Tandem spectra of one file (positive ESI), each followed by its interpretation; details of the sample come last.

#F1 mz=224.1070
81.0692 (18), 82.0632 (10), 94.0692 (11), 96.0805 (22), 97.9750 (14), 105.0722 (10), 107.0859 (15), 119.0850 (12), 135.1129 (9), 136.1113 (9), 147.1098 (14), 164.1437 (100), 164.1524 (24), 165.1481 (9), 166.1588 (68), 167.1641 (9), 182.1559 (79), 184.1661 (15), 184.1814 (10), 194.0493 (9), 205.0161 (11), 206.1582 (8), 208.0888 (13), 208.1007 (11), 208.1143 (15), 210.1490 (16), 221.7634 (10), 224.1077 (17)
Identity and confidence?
By mass alone: 135.1129 C5H15N2O2+. It comes off at 3.5 min.

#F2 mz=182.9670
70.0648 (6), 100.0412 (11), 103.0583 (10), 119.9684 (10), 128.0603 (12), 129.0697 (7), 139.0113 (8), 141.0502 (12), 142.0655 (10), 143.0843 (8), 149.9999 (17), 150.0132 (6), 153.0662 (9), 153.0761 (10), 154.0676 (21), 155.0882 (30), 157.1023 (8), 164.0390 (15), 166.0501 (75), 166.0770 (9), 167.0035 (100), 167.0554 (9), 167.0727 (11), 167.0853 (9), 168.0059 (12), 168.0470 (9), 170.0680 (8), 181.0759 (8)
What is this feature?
No annotation. It comes off at 3.6 min.

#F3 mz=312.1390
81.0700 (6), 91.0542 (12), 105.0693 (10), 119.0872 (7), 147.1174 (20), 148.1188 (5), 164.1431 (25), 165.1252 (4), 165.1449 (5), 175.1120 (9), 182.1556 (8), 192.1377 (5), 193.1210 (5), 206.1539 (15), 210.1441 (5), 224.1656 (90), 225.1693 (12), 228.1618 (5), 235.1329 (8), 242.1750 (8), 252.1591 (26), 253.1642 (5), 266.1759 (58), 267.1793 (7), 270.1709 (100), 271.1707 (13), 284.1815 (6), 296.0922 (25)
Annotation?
By mass alone: 164.1431 C11H18N+, 147.1174 C11H15+, 91.0542 C7H7+, 81.0700 C6H9+. It comes off at 3.5 min.

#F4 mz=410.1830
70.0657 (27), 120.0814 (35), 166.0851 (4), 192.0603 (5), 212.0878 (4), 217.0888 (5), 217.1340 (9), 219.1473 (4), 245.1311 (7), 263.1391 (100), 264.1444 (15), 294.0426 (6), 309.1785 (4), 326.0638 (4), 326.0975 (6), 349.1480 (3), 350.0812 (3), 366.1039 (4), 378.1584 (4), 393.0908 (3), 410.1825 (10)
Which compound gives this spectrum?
Best ion formula, uncertain: C21H24N5O4+. A better scan would help confirm this. Confidence 0.81. It comes off at 3.6 min.
Peak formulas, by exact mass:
  410.1825 precursor
  263.1391 C14H19N2O3+
  217.1340 C13H17N2O+
  120.0814 C8H10N+
  70.0657 C4H8N+

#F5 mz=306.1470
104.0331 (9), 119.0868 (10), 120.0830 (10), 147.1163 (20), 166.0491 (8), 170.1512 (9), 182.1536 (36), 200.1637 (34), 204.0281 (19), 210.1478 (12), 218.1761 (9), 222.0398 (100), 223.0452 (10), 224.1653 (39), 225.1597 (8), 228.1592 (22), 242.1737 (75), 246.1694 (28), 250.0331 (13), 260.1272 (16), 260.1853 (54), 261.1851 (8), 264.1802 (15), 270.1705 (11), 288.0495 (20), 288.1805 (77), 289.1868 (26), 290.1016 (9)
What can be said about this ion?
Precursor loses HCl to 270.1705. It comes off at 3.5 min.

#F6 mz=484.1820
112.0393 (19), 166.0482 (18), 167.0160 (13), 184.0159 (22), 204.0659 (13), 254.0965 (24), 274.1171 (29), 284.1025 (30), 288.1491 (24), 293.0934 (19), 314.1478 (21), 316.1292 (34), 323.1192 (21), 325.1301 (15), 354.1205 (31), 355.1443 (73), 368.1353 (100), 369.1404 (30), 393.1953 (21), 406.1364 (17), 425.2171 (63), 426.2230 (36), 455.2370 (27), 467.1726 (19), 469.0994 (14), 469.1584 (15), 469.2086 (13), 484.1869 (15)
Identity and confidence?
Precursor loses C6H6 to 406.1364. By mass alone: 112.0393 C5H6NO2+. It comes off at 3.6 min.

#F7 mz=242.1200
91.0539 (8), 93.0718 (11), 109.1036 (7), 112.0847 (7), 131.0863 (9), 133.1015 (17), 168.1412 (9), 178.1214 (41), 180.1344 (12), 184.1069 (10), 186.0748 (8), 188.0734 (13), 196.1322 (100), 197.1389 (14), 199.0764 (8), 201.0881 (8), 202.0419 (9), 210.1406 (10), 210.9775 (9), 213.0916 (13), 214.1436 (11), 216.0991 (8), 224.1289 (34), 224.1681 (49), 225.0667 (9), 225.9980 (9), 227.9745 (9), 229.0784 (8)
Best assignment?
By mass alone: 133.1015 C10H13+, 131.0863 C10H11+, 91.0539 C7H7+. It comes off at 3.5 min.

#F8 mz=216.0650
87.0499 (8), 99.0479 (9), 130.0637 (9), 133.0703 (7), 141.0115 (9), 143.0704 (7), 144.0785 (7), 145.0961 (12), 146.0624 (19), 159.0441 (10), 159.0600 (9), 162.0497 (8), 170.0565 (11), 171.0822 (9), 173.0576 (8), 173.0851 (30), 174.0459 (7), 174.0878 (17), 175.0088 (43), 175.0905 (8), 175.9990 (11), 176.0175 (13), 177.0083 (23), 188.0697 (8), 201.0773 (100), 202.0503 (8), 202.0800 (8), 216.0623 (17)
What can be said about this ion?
Best ion formula, uncertain: C12H10NO3+. A better scan would help confirm this. It comes off at 3.5 min.

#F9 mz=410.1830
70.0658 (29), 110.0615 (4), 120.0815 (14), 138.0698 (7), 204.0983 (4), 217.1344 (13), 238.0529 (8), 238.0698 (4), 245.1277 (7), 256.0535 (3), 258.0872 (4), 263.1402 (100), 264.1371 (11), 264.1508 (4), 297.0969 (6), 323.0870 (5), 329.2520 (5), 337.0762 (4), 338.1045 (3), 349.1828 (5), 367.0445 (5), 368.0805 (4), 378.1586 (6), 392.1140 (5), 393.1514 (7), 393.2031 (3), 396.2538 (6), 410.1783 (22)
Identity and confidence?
Best ion formula, uncertain: C21H24N5O4+. A better scan would help confirm this. Confidence 0.81. It comes off at 3.6 min.
Peak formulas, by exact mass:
  410.1783 precursor
  378.1586 C20H20N5O3+ (CH4O lost)
  263.1402 C14H19N2O3+
  217.1344 C13H17N2O+
  204.0983 C7H14N3O4+
  120.0815 C8H10N+
  70.0658 C4H8N+

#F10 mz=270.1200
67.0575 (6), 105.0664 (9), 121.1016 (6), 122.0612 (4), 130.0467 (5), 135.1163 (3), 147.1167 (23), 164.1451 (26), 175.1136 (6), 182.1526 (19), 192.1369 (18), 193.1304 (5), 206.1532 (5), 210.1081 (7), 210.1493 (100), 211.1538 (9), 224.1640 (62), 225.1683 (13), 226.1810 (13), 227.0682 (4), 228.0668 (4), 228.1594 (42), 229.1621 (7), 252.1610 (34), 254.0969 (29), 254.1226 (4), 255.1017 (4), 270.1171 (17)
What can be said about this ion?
By mass alone: 147.1167 C11H15+, 121.1016 C9H13+, 105.0664 C3H9N2O2+. It comes off at 3.5 min.

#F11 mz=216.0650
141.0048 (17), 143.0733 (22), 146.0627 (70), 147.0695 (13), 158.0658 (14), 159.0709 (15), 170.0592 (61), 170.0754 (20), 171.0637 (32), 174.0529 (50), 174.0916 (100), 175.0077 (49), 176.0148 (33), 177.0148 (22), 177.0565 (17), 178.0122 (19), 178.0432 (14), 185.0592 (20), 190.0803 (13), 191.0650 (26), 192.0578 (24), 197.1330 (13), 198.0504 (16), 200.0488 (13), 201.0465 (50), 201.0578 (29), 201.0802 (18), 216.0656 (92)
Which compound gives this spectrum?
Best ion formula, uncertain: C12H10NO3+. A better scan would help confirm this. It comes off at 3.5 min.

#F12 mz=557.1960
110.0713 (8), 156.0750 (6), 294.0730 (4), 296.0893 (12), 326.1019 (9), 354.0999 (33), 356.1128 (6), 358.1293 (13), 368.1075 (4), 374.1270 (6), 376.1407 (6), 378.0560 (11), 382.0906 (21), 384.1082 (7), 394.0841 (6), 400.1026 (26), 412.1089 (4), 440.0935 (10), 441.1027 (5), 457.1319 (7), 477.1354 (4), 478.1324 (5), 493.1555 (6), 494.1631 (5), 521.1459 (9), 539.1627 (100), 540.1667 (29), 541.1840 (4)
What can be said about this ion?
By mass alone: 110.0713 C5H8N3+. Formula candidates: C27H30N6NaO4S+, score 0.14. It comes off at 3.5 min.

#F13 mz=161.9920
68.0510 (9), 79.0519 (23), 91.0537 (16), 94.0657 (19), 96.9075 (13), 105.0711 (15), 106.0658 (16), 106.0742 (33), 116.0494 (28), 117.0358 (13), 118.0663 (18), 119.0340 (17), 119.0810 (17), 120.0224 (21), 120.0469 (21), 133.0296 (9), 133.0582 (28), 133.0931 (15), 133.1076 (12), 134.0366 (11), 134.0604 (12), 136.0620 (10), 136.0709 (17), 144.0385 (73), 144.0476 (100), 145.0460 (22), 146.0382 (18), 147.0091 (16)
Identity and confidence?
Unknown. It comes off at 3.5 min.

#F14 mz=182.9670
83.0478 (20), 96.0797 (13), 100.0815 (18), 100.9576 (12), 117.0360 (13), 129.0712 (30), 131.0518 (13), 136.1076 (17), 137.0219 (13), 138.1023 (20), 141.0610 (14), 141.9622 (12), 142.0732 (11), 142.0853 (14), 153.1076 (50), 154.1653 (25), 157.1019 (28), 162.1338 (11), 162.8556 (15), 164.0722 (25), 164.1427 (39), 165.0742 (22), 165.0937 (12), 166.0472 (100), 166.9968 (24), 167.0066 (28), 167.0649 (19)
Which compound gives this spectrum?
No confident match or formula. It comes off at 3.6 min.

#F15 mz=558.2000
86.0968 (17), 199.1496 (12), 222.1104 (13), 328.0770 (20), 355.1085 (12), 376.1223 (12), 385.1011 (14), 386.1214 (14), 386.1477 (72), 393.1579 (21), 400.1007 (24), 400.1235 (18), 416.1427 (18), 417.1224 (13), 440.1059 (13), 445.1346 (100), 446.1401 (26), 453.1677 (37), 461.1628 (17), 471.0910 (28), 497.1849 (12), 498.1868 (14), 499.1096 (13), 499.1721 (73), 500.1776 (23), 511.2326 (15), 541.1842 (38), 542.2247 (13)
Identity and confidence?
By mass alone: 86.0968 C5H12N+. Possible markers: 86.0968 (leucine or isoleucine immonium). It comes off at 3.5 min.

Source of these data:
Source: Lecanicillium psalliotae
Acquired on: Xevo TQ MS
Strain: H35
Medium: brown rice
Title: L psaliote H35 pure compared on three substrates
